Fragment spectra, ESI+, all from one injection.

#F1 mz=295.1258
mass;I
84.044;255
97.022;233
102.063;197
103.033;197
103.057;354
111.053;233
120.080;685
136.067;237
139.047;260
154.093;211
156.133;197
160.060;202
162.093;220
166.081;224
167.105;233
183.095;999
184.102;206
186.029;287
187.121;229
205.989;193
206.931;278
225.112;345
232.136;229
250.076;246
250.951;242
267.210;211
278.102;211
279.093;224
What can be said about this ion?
Low-mass fragments fit 120.080 C8H10N+, 84.044 C4H6NO+. Eluted at 1.4 min.

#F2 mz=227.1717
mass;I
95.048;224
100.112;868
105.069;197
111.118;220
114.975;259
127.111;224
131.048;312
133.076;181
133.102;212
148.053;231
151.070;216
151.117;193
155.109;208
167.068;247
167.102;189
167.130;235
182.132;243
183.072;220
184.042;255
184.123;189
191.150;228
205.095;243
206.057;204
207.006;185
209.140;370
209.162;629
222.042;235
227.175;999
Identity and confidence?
Mass differences fit H2O to 209.162, 2 H2O to 191.150. Low-mass fragments fit 100.112 C6H14N+. Eluted at 1.9 min.

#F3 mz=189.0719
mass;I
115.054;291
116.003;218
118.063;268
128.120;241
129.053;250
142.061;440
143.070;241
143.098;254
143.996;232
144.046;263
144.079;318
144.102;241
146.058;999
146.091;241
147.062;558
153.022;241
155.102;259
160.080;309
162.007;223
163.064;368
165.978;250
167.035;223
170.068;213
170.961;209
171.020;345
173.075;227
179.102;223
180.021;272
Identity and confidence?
Mass differences fit C2H2O to 147.062. Low-mass fragments fit 115.054 C9H7+. Eluted at 1.5 min.

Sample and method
Organism: Homo sapiens
MS platform: maXis
Preparation in this study: Moist swabs (50% ethanol) extracted in ethanol-water 1:1; reverse phase C18 LC, positive electrospray on a maXis Impact HD QTOF; amitriptyline as internal standard.
Run details: method: C18 reverse phase, ESI positive, maXis Impact HD; material: skin swab, middle finger; extract: ethanol-water (1:1); clinical group: healthy
Study: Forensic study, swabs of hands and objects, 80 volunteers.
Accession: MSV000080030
